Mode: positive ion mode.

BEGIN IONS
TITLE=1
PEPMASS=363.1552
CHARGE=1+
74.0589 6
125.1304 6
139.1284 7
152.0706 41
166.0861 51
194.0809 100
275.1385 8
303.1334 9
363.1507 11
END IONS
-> Best ion formula, uncertain: C18H23N2O6+. tR 2.9 min.
Peaks:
152.0706 C8H10NO2+
166.0861 C9H12NO2+
194.0809 C10H12NO3+
275.1385 C15H19N2O3+ (C3H4O3 lost)
303.1334 C16H19N2O4+ (C2H4O2 lost)
363.1507 precursor

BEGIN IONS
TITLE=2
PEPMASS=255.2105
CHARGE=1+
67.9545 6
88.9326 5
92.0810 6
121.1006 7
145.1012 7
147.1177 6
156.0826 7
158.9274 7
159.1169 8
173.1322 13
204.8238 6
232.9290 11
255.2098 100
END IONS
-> Best ion formula, uncertain: C19H27+. A better scan would help confirm this. tR 2.9 min.

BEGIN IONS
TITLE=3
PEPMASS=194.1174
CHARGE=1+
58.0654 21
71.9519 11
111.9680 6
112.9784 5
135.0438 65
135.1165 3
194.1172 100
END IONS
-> Ion C11H16NO2+, likely [M]+ of C11H16NO2; structure open. tR 3.0 min.
Peaks:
58.0654 C3H8N+
135.0438 C8H7O2+ (C3H9N lost)
135.1165 C10H15+ (CHNO2 lost)
194.1172 precursor
Structure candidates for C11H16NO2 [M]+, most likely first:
0.48 (4-carboxyphenyl)methyl-trimethylazanium, C[N+](C)(C)Cc1ccc(C(=O)O)cc1
0.03 (3-carboxyphenyl)methyl-trimethylazanium, C[N+](C)(C)Cc1cccc(C(=O)O)c1
0.49 something else

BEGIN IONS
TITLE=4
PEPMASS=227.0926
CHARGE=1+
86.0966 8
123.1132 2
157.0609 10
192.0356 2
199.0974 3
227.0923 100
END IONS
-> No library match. Formula: undetermined. Precursor loses CO to 199.0974. Low-mass fragments fit 86.0966 C5H12N+. tR 3.0 min.

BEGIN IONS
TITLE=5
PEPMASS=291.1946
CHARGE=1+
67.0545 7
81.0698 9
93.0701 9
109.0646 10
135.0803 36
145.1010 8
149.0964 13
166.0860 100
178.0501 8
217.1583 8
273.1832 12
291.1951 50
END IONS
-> Best ion formula, uncertain: C18H27O3+. tR 3.0 min.

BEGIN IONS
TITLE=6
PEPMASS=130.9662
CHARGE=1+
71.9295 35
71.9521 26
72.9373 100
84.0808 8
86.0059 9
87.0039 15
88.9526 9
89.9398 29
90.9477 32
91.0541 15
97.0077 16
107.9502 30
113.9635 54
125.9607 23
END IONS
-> Likely inorganic or metal-containing ion. tR 3.1 min.

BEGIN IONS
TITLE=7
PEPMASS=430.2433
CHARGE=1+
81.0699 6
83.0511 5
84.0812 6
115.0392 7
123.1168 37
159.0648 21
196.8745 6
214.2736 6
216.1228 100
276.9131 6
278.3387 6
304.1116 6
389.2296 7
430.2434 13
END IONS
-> Likely COC(=O)CCC(=O)OCCN1C(C)(C)CC(OC(=O)CCC(=O)OC)CC1(C)C (C21H35NO8, [M+H]+). tR 3.1 min.
Peaks:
81.0699 C6H9+
84.0812 C5H10N+ tetrahydropyridinium (piperidine type)
115.0392 C5H7O3+ (*C(=O)CCC(=O)OC)
123.1168 C9H15+
159.0648 C7H11O4+ (*CCOC(=O)CCC(=O)OC)
216.1228 C10H18NO4+
430.2434 precursor
Structure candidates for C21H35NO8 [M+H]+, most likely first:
0.75 COC(=O)CCC(=O)OCCN1C(C)(C)CC(OC(=O)CCC(=O)OC)CC1(C)C
0.25 something else

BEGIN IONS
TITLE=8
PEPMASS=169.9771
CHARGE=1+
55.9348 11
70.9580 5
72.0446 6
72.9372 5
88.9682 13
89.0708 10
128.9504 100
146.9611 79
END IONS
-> Likely inorganic or metal-containing ion. tR 3.2 min.

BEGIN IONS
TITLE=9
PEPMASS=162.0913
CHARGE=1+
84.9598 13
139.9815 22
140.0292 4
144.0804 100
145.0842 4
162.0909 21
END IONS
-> Likely Indole-3-ethanol, OCCc1c[nH]c2ccccc12 (C10H11NO, [M+H]+). tR 3.2 min.
Peaks:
144.0804 C10H10N+ (H2O lost)
162.0909 precursor
Structure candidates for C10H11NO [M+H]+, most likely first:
0.73 Indole-3-ethanol, OCCc1c[nH]c2ccccc12
0.27 something else

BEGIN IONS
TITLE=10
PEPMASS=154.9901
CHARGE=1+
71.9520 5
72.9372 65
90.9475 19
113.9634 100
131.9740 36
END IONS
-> Likely inorganic or metal-containing ion. tR 3.2 min.

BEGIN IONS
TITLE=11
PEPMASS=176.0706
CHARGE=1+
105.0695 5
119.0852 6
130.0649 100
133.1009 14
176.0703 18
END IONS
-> Likely Indole-3-acetic acid, O=C(O)Cc1c[nH]c2ccccc12 (C10H9NO2, [M+H]+). tR 3.2 min.
Peaks:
105.0695 C8H9+ (C2HNO2 lost)
130.0649 C9H8N+ indolylmethyl (quinolinium)
176.0703 precursor
Structure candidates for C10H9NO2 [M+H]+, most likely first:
0.76 Indole-3-acetic acid, O=C(O)Cc1c[nH]c2ccccc12
0.24 something else

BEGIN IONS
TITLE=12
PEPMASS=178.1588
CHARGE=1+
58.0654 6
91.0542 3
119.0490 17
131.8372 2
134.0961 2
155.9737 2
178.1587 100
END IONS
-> Best ion formula, uncertain: C12H20N+. tR 3.2 min.

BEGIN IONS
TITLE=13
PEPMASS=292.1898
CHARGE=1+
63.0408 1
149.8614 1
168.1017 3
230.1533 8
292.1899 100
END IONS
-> Ion C17H26NO3+, likely [M+H]+ of C17H25NO3; structure open. tR 3.2 min.
Peaks:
168.1017 C9H14NO2+
230.1533 C15H20NO+ (C2H6O2 lost)
292.1899 precursor

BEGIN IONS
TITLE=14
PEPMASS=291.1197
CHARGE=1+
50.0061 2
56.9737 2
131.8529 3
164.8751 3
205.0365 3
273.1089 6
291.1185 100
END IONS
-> Best ion formula, uncertain: C14H20NaO5+. tR 3.2 min.

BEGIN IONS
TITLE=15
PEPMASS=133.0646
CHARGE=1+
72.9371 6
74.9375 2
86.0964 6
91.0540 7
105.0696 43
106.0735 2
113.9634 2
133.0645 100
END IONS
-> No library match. Formula: undetermined. Precursor loses CO to 105.0696, C2H2O to 91.0540. Low-mass fragments fit 105.0696 C8H9+, 91.0540 C7H7+, 86.0964 C5H12N+. tR 3.3 min.

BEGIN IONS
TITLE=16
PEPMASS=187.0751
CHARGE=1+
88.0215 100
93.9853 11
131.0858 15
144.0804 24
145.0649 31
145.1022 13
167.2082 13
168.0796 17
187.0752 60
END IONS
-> Ion formula C12H11O2+; adduct and structure open. A better scan would help confirm this. tR 3.3 min.

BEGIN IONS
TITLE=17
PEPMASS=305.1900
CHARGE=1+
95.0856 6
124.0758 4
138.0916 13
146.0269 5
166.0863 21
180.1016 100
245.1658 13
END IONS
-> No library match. Formula: undetermined. Low-mass fragments fit 95.0856 C7H11+. tR 3.3 min.

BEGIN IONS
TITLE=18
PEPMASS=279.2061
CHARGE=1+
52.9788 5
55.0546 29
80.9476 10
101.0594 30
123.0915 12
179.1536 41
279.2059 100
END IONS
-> Best ion formula, uncertain: C16H27N2O2+. tR 3.3 min.
Peaks:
55.0546 C4H7+
101.0594 C5H9O2+
123.0915 C7H11N2+
179.1536 C11H19N2+
279.2059 precursor

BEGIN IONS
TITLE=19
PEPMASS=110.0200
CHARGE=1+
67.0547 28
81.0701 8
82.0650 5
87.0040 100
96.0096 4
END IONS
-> Probably not a sample metabolite as such: magnesium adduct ion, MgC2H4N3O+. A better scan would help confirm this. tR 3.3 min.

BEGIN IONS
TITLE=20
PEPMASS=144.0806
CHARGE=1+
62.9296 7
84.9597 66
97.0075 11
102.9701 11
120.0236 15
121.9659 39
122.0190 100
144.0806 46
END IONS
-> Ion formula C10H10N+; adduct and structure open. May be an in-source fragment. Much of the strong signal is not assigned to this ion. tR 3.3 min.

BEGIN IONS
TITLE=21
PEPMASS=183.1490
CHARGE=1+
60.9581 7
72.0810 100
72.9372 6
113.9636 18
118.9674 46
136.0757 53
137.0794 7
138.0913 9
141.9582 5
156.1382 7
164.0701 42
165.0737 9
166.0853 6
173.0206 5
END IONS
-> Ion formula C10H19N2O+; adduct and structure open. Much of the strong signal is not assigned to this ion. tR 3.3 min.

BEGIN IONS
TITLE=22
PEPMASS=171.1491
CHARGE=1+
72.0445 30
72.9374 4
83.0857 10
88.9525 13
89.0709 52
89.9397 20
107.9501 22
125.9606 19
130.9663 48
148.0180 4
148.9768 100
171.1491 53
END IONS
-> Best ion formula, uncertain: C9H19N2O+. Much of the strong signal is not assigned to this ion. tR 3.3 min.

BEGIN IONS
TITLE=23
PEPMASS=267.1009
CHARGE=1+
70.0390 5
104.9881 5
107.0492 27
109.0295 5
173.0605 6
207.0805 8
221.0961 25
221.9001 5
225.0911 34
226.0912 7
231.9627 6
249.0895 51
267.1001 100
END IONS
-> Ion formula C17H15O3+; adduct and structure open. tR 3.4 min.
Peaks:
107.0492 C7H7O+
207.0805 C15H11O+ (C2H4O2 lost)
221.0961 C16H13O+ (CH2O2 lost)
225.0911 C15H13O2+ (C2H2O lost)
267.1001 precursor

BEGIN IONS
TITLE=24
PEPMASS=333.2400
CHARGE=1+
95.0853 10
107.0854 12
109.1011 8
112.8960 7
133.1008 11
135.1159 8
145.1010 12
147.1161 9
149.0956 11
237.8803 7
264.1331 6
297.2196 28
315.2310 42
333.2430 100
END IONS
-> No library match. Formula: undetermined. Precursor loses 2 H2O to 297.2196. Low-mass fragments fit 149.0956 C10H13O+, 147.1161 C11H15+, 133.1008 C10H13+, 109.1011 C8H13+, 107.0854 C8H11+, 95.0853 C7H11+. tR 3.5 min.

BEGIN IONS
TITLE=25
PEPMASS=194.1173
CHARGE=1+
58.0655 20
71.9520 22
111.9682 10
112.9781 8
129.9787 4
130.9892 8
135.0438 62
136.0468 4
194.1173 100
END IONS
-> Ion C11H16NO2+, likely [M]+ of C11H16NO2; structure open. tR 3.5 min.
Peaks:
58.0655 C3H8N+
135.0438 C8H7O2+ (C3H9N lost)
194.1173 precursor
Structure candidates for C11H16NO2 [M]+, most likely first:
0.48 (4-carboxyphenyl)methyl-trimethylazanium, C[N+](C)(C)Cc1ccc(C(=O)O)cc1
0.03 (3-carboxyphenyl)methyl-trimethylazanium, C[N+](C)(C)Cc1cccc(C(=O)O)c1
0.49 something else

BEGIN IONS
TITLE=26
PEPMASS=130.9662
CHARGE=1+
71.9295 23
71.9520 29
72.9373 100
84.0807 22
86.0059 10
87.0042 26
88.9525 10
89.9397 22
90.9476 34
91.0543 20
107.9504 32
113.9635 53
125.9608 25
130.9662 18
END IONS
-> Likely inorganic or metal-containing ion. tR 3.5 min.

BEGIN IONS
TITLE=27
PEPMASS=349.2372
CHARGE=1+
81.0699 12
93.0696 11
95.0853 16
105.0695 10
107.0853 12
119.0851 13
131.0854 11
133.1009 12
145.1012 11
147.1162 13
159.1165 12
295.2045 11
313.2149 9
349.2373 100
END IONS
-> Tentatively Alfadolone, CC12CC(=O)C3C(CCC4CC(O)CCC43C)C1CCC2C(=O)CO (C21H32O4, [M+H]+). tR 3.5 min.
Peaks:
81.0699 C6H9+
93.0696 C7H9+
95.0853 C7H11+
105.0695 C8H9+
107.0853 C8H11+
119.0851 C9H11+
131.0854 C10H11+
133.1009 C10H13+
145.1012 C11H13+
147.1162 C11H15+
159.1165 C12H15+
295.2045 C21H27O+ (3 H2O lost)
313.2149 C21H29O2+ (2 H2O lost)
349.2373 precursor
Structure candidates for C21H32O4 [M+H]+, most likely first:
0.63 Alfadolone, CC12CC(=O)C3C(CCC4CC(O)CCC43C)C1CCC2C(=O)CO
0.05 CC(=O)C1(O)CCC2C3CCC4CC(O)CCC4(C)C3C(=O)CC21C
0.04 CC12CCC(O)CC1CCC1C2CCC2(C)C1CC1OC12C(=O)CO
0.28 something else

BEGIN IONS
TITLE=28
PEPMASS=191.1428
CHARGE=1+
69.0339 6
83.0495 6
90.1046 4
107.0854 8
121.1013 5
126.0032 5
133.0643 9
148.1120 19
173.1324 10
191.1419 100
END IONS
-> Ion C13H19O+, likely [M+H]+ of C13H18O; structure open. tR 3.5 min.
Peaks:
69.0339 C4H5O+
83.0495 C5H7O+
107.0854 C8H11+ (C5H8O lost)
121.1013 C9H13+ (C4H6O lost)
133.0643 C9H9O+ (C4H10 lost)
173.1324 C13H17+ (H2O lost)
191.1419 precursor
Structure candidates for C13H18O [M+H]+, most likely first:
0.25 Damascenone, CC=CC(=O)C1=C(C)C=CCC1(C)C
0.11 3-methyl-1-(3-tricyclo[3.2.1.02,4]octanyl)but-2-en-1-one, CC(C)=CC(=O)C1C2C3CCC(C3)C12
0.06 3,7,9-trimethyldeca-2,4,6,8-tetraenal, CC(C)=CC(C)=CC=CC(C)=CC=O
0.06 4-[(E)-but-2-enylidene]-3,5,5-trimethylcyclohex-2-en-1-one, CC=CC=C1C(C)=CC(=O)CC1(C)C
0.05 6,10-dimethylundeca-3,5,7,9-tetraen-2-one, CC(=O)C=CC=C(C)C=CC=C(C)C
0.47 something else

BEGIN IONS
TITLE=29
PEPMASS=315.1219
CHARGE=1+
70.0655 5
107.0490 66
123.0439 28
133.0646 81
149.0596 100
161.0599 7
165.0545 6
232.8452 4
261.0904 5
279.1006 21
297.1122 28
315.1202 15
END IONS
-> [M+H]+ of C18H18O5; a weak lead is 6-Hydroxyenterolactone, O=C1OCC(Cc2cccc(O)c2)C1Cc1cc(O)ccc1O or something close to it. Class: Furanoid lignans. tR 3.6 min.
Peaks:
107.0490 C7H7O+
123.0439 C7H7O2+
133.0646 C9H9O+
149.0596 C9H9O2+
161.0599 C10H9O2+
165.0545 C9H9O3+
261.0904 C18H13O2+ (3 H2O lost)
279.1006 C18H15O3+ (2 H2O lost)
297.1122 C18H17O4+ (H2O lost)
315.1202 precursor
Structure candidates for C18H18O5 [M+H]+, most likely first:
0.26 5-Hydroxyenterolactone, O=C1OCC(Cc2cccc(O)c2)C1Cc1cc(O)cc(O)c1
0.10 4'-Hydroxyenterolactone, O=C1OCC(Cc2ccc(O)c(O)c2)C1Cc1cccc(O)c1
0.08 4-Hydroxyenterolactone, O=C1OCC(Cc2cccc(O)c2)C1Cc1ccc(O)c(O)c1
0.04 6'-Hydroxyenterolactone, O=C1OCC(Cc2cc(O)ccc2O)C1Cc1cccc(O)c1
0.04 6-Hydroxyenterolactone, O=C1OCC(Cc2cccc(O)c2)C1Cc1cc(O)ccc1O
0.48 something else

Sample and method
Organism: Rattus
Instrument: Q Exactive
Preparation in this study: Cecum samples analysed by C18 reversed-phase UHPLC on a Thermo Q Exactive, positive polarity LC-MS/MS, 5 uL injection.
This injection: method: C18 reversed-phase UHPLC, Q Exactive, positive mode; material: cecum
Data set: SEED - Rat Cecum
